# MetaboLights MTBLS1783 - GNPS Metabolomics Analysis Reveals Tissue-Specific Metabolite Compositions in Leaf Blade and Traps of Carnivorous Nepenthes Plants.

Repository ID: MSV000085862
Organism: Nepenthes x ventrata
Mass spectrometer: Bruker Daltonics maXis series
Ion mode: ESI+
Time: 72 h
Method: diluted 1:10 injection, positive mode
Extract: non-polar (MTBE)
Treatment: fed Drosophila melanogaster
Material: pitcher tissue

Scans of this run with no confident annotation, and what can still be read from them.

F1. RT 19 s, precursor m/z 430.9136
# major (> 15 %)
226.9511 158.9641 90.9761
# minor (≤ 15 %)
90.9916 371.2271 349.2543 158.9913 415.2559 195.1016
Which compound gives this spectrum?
Reads as inorganic or metal-containing ion. Estimated probability 0.80.

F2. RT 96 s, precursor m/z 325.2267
# major (> 15 %)
91.0538 [C7H7+ benzyl/tropylium] 86.0961 [C5H12N+] 325.2239 [precursor] 98.9831
# minor (≤ 15 %)
233.1683 174.9402 234.1650 135.0988 65.0275 158.9677 89.0581 148.0743 92.0570 104.9910 119.0702
Which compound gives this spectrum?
Likely Denatonium, CC[N+](CC)(CC(=O)Nc1c(C)cccc1C)Cc1ccccc1 (C21H29N2O, [M]+). This scan alone may not settle the call. Estimated probability 0.84.
Structure candidates for C21H29N2O [M]+, most likely first: Denatonium, CC[N+](CC)(CC(=O)Nc1c(C)cccc1C)Cc1ccccc1: 0.84 | none of these: 0.16

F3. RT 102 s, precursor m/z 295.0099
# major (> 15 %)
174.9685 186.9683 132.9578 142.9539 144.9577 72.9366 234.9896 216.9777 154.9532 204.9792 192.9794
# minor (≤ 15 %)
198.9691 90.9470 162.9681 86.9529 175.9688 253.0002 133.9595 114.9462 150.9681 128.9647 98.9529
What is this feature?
Reads as inorganic or metal-containing ion. Estimated probability 0.80.

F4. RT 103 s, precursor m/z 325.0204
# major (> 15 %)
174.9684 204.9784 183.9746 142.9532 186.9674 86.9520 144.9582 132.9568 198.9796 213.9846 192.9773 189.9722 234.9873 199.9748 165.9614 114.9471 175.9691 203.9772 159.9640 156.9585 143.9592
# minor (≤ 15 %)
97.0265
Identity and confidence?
Reads as inorganic or metal-containing ion. Estimated probability 0.65.

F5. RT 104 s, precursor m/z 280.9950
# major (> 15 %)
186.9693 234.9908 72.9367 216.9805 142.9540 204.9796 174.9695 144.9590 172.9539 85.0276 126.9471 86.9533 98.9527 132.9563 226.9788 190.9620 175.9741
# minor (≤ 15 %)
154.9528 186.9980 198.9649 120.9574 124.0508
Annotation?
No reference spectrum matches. No confident formula. Precursor loses CH2O2 to 234.9908, CH2O2 + H2O to 216.9805. Fragments with one fitting formula: 85.0276 C4H5O2+.

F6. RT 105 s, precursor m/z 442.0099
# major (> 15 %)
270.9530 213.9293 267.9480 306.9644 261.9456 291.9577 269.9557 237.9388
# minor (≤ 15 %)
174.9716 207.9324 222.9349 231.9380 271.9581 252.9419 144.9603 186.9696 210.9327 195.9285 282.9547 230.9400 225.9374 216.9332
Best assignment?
Reads as inorganic or metal-containing ion. Estimated probability 0.65.

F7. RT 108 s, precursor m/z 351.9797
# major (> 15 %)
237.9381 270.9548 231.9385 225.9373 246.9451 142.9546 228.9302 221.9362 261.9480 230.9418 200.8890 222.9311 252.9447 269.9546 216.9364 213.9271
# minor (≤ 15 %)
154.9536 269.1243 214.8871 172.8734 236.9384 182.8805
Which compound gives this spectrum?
Reads as inorganic or metal-containing ion. Estimated probability 0.65.

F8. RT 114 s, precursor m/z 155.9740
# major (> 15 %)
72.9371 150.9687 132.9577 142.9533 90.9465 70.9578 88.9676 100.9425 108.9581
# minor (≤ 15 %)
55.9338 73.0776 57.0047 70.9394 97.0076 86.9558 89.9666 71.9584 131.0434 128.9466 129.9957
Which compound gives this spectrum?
Reads as inorganic or metal-containing ion. Estimated probability 0.80.

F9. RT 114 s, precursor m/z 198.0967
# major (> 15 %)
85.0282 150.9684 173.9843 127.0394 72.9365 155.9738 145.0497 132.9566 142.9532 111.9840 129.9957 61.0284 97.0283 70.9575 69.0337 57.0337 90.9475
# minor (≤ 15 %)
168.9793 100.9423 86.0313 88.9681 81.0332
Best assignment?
Reads as inorganic or metal-containing ion. Estimated probability 0.80.

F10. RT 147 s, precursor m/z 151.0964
# major (> 15 %)
45.0340 [C2H5O+] 123.0424
# minor (≤ 15 %)
46.0362 67.0419 122.0964 122.9605 124.0771 67.0544 [C5H7+] 107.0701 [C4H11O3+] 78.0344 97.0725
What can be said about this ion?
The ion is C6H15O4+. This scan alone may not settle the call. Estimated probability 0.97.
Structure candidates for C6H14O4 [M+H]+, most likely first: Triethylene glycol, OCCOCCOCCO: 0.14 | none of these: 0.86

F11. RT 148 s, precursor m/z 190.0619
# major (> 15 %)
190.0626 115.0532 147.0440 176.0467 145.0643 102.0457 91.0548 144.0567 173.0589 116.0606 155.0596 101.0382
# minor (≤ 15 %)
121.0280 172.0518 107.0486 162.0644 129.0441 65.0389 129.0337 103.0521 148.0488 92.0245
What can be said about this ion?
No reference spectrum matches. No confident formula. Precursor loses H2O to 172.0518, CH2O2 to 144.0567. Fragments with one fitting formula: 129.0441 C8H5N2+, 101.0382 C8H5+, 65.0389 C5H5+.

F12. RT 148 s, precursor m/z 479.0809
# major (> 15 %)
303.0495 [C15H11O7+] 304.0529
# minor (≤ 15 %)
159.0286 [C6H7O5+] 141.0172 [C6H5O4+] 113.0212 229.0489 [C13H9O4+] 85.0265 257.0416 131.0368 317.0636 123.0450
Identity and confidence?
Tentatively Quercetin-3-O-glucuronide, O=C(O)C1OC(Oc2c(-c3ccc(O)c(O)c3)oc3cc(O)cc(O)c3c2=O)C(O)C(O)C1O or a related isomer (C21H18O13, [M+H]+). This scan alone may not settle the call. Estimated probability 0.64.
Structure candidates for C21H18O13 [M+H]+, most likely first: Quercetin-3-O-glucuronide, O=C(O)C1OC(Oc2c(-c3ccc(O)c(O)c3)oc3cc(O)cc(O)c3c2=O)C(O)C(O)C1O: 0.19 | none of these: 0.81

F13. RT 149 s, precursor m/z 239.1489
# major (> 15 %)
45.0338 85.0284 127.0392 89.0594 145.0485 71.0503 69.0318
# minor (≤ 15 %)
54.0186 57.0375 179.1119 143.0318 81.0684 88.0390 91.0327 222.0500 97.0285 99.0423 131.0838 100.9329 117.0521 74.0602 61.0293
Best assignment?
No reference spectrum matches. Tentative formulas, best first: C10H23O6+ (score 0.22, explains 37%). Fragments with one fitting formula: 89.0594 C4H9O2+, 88.0390 C3H6NO2+, 74.0602 C3H8NO+, 45.0338 C2H5O+. Often a marker: 89.0594 (polyethylene glycol unit); isomers are possible.

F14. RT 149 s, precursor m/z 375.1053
# major (> 15 %)
149.0230 [C8H5O3+] 137.0595 [C8H9O2+] 375.1022 [precursor] 177.0533 195.0658 149.0607
# minor (≤ 15 %)
85.0272 134.0376 87.0422 178.0585 45.0336 [C2H5O+] 203.9706 69.0335 [C4H5O+] 86.0297 211.0354 [C11H8NaO3+] 154.8849 113.0192 145.0631 [C8H10NaO+] 181.0465 [C7H10NaO4+] 136.0519 94.0534 103.0520
Identity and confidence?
Best ion formula, uncertain: C17H20NaO8+. This scan alone may not settle the call. Estimated probability 0.77.

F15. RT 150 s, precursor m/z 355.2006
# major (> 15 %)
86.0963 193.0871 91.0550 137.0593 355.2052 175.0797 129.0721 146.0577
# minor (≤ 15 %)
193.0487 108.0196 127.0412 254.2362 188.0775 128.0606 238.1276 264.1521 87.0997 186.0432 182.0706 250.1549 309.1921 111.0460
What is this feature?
Best ion formula, uncertain: C21H27N2O3+.
